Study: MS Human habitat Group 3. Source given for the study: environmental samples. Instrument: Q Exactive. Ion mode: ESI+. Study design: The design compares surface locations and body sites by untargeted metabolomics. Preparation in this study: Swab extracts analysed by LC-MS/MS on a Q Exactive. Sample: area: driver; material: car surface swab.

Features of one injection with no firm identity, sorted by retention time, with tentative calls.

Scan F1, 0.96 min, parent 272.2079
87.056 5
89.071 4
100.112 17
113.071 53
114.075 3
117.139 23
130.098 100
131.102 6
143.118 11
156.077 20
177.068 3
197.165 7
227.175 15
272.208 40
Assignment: Tentative composition C12H26N5O2+.
Peaks:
272.208: C12H26N5O2+ (precursor)
197.165: C11H21N2O+
156.077: C6H10N3O2+
143.118: C7H15N2O+
130.098: C5H12N3O+
117.139: C6H17N2+
113.071: C5H9N2O+
100.112: C6H14N+
87.056: C3H7N2O+

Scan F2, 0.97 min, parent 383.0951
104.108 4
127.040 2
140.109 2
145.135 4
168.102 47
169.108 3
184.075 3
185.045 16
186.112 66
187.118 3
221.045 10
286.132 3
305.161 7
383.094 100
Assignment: Ion C15H20NaO10+, likely [M+Na]+ of C15H20O10; structure open.

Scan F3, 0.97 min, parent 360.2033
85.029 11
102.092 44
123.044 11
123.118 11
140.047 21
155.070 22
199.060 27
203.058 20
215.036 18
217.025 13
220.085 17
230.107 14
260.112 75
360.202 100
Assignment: By mass alone: 102.092 C5H12NO+, 85.029 C4H5O2+. No formula scored well. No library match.

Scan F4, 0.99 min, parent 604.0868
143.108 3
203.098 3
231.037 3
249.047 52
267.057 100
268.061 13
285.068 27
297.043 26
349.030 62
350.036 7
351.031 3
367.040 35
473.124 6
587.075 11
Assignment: Tentative formulas, best first: C17H28NNaO19P+ (93% of fragment height); C28H23NNaO11S+ (93% of fragment height). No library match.

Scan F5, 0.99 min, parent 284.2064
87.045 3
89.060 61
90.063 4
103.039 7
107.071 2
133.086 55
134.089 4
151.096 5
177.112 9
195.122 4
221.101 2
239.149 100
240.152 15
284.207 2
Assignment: [M+NH4]+ of C12H26O6; best candidate, uncertain: 3,6,9,12,15-Pentaoxaheptadecan-1-ol, CCOCCOCCOCCOCCOCCO. Class: Organooxygen compounds.
Ranked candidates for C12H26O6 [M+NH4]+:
0.55 3,6,9,12,15-Pentaoxaheptadecan-1-ol, CCOCCOCCOCCOCCOCCO
0.45 not listed
Peaks:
284.207: C12H30NO6+ (precursor)
239.149: C10H23O6+
195.122: C8H19O5+
151.096: C6H15O4+
103.039: C4H7O3+
89.060: C4H9O2+

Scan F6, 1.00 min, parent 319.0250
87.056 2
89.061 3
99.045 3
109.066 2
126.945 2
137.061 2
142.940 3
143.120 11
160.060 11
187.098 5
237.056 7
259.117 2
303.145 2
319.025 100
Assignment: By mass alone: 137.061 C8H9O2+, 89.061 C4H9O2+. No formula scored well. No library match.

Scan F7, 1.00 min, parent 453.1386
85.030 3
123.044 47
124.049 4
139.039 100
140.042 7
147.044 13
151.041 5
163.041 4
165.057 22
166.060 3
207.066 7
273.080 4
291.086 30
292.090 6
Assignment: Tentatively Catechin 7-O-glucopyranoside, OCC1OC(Oc2cc(O)c3c(c2)OC(c2ccc(O)c(O)c2)C(O)C3)C(O)C(O)C1O or a related isomer (C21H24O11, [M+H]+). Class: Flavonoids.
Ranked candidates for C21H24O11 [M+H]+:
0.50 Catechin 7-O-glucopyranoside, OCC1OC(Oc2cc(O)c3c(c2)OC(c2ccc(O)c(O)c2)C(O)C3)C(O)C(O)C1O
0.17 Catechin-5-O-glucoside, OCC1OC(Oc2cc(O)cc3c2CC(O)C(c2ccc(O)c(O)c2)O3)C(O)C(O)C1O
0.07 Catechin 4'-O-glucopyranoside, OCC1OC(Oc2ccc(C3Oc4cc(O)cc(O)c4CC3O)cc2O)C(O)C(O)C1O
0.05 Catechin 3'-glucoside, OCC1OC(Oc2cc(C3Oc4cc(O)cc(O)c4CC3O)ccc2O)C(O)C(O)C1O
0.21 not listed
Peaks:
291.086: C15H15O6+
207.066: C11H11O4+
147.044: C9H7O2+
139.039: C7H7O3+
123.044: C7H7O2+

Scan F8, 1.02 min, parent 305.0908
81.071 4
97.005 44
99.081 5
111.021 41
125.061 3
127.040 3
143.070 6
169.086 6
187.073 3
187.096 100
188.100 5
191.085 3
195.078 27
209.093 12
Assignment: Tentative composition C9H23O7P2+.
Peaks:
209.093: C8H18O4P+
195.078: C7H16O4P+
187.096: C9H15O4+
143.070: C7H11O3+
111.021: C2H8O3P+
99.081: C6H11O+
97.005: CH6O3P+

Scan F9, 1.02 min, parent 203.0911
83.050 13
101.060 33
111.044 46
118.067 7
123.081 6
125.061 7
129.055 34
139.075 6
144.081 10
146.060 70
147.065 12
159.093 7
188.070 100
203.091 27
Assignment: Tentative composition C9H15O5+. Much of the strong signal is not assigned to this ion.

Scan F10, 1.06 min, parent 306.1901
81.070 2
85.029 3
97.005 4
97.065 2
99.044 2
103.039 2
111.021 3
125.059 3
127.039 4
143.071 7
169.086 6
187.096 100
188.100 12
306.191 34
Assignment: Tentative composition C12H29NNaO6+. Another ion of the same compound would help confirm this.
Peaks:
306.191: C12H29NNaO6+ (precursor)
187.096: C9H15O4+
169.086: C9H13O3+
143.071: C7H11O3+
127.039: C6H7O3+

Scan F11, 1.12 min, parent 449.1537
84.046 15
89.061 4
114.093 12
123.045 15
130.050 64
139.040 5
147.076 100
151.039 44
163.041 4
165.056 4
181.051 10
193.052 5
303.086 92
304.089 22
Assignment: Ion C21H25N2O9+, likely [M+H]+ of C21H24N2O9; structure open.
Ranked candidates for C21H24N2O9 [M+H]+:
0.15 NC(=O)CCC(NCc1c(O)cc(O)c2c1OC(c1ccc(O)c(O)c1)C(O)C2)C(=O)O (in silico)
0.85 not listed
Peaks:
303.086: C16H15O6+
151.039: C8H7O3+
147.076: C5H11N2O3+
139.040: C7H7O3+
130.050: C5H8NO3+

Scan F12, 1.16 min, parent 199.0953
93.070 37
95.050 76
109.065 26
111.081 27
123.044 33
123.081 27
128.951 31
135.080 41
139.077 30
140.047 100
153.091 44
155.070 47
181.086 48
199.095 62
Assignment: Precursor loses H2O to 181.086, CH2O2 to 153.091, CH2O2 + H2O to 135.080. By mass alone: 111.081 C7H11O+, 95.050 C6H7O+, 93.070 C7H9+. No formula scored well. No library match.

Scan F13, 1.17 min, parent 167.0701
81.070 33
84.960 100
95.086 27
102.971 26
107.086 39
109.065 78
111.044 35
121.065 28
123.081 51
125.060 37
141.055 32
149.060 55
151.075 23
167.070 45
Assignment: Ion C9H11O3+, likely [M+H]+ of C9H10O3; structure open.
Ranked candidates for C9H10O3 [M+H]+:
0.06 3-phenyllactic acid, O=C(O)C(O)Cc1ccccc1
0.04 3-[5-(hydroxymethyl)furan-2-yl]-2-methylprop-2-enal, CC(C=O)=Cc1ccc(CO)o1
0.90 not listed
Peaks:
167.070: C9H11O3+ (precursor)
149.060: C9H9O2+
141.055: C7H9O3+
125.060: C7H9O2+
123.081: C8H11O+
121.065: C8H9O+
111.044: C6H7O2+
109.065: C7H9O+
95.086: C7H11+
81.070: C6H9+

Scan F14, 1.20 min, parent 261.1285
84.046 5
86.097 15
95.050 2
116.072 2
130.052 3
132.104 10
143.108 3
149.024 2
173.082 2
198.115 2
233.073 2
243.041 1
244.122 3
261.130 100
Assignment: By mass alone: 86.097 C5H12N+. No formula scored well. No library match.

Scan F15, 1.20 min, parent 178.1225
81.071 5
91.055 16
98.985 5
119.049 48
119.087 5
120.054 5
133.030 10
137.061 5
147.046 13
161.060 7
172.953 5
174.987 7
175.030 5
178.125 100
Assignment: Precursor loses C3H9N to 119.049. By mass alone: 91.055 C7H7+. No formula scored well. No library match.

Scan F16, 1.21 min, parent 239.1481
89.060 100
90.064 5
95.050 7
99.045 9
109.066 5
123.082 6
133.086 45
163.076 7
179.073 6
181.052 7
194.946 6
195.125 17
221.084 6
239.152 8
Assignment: Tentatively pentaethylene glycol, OCCOCCOCCOCCOCCO or a related isomer (C10H22O6, [M+H]+). This scan alone may not settle the call.
Ranked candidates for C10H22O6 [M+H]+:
0.39 pentaethylene glycol, OCCOCCOCCOCCOCCO
0.61 not listed
Peaks:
239.152: C10H23O6+ (precursor)
99.045: C5H7O2+
95.050: C6H7O+
89.060: C4H9O2+

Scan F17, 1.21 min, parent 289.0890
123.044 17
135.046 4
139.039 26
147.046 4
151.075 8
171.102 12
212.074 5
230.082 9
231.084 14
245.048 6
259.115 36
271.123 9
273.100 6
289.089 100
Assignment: No formula scored well. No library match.

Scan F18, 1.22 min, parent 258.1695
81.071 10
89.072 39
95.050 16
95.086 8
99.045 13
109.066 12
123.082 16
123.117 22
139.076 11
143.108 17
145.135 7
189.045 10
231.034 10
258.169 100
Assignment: Ion C13H24NO4+, likely [M+NH4]+ of C13H20O4; structure open.

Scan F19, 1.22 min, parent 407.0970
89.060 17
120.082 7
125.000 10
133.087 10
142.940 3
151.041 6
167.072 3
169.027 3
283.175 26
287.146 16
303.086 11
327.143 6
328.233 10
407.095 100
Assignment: By mass alone: 89.060 C4H9O2+. No formula scored well. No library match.

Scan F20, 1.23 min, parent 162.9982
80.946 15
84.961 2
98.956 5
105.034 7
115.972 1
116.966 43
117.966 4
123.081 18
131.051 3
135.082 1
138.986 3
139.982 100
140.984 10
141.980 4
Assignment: Reads as inorganic or metal-containing ion.

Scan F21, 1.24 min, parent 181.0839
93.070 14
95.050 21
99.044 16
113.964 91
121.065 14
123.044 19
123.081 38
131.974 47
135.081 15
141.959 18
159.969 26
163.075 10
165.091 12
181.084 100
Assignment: Tentative composition C8H14NaO3+. This spectrum alone may not be enough to confirm it.

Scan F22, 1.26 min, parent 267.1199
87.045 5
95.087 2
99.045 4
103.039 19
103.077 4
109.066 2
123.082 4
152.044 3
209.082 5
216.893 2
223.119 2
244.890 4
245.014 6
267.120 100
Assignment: Tentative composition C12H20NaO5+. This spectrum alone may not be enough to confirm it.

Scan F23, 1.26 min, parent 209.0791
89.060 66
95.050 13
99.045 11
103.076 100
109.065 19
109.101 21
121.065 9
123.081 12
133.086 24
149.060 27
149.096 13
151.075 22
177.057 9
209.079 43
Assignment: Tentative composition C9H14NaO4+. This scan alone may not settle the call.
Peaks:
209.079: C9H14NaO4+ (precursor)
151.075: C9H11O2+
149.060: C9H9O2+
123.081: C8H11O+
121.065: C8H9O+
109.065: C7H9O+
103.076: C5H11O2+
99.045: C5H7O2+
95.050: C6H7O+
89.060: C4H9O2+

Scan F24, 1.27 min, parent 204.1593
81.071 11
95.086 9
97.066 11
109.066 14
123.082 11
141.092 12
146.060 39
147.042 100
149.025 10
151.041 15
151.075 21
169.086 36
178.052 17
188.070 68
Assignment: Tentative composition C10H22NO3+. This spectrum alone may not be enough to confirm it. Much of the strong signal is not assigned to this ion.

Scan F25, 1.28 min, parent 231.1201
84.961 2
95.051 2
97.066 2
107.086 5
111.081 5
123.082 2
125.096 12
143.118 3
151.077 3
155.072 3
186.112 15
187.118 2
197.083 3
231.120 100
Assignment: Ion formula C9H20NaO5+; adduct and structure open. Another ion of the same compound would help confirm this.

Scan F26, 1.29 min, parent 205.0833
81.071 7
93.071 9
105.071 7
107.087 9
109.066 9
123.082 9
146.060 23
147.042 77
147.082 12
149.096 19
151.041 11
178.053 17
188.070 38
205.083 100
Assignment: Ion formula C10H14NaO3+; adduct and structure open. Another ion of the same compound would help confirm this.

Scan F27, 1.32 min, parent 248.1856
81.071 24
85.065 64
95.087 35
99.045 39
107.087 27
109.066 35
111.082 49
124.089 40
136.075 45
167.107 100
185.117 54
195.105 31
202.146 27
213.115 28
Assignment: Tentative composition C12H26NO4+.
Peaks:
185.117: C10H17O3+
167.107: C10H15O2+
107.087: C8H11+
85.065: C5H9O+
81.071: C6H9+

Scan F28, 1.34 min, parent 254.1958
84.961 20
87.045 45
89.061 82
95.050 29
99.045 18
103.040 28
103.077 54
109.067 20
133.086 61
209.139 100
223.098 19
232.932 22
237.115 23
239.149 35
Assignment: Tentative composition C11H28NO5+.

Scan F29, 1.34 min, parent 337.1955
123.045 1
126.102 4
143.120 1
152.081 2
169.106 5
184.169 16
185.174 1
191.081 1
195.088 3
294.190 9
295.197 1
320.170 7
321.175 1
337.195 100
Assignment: Precursor loses NH3 to 320.170, HNCO to 294.190. By mass alone: 126.102 C6H12N3+. Tentative formulas, best first: C18H29N2O2S+ (59% of fragment height). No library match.
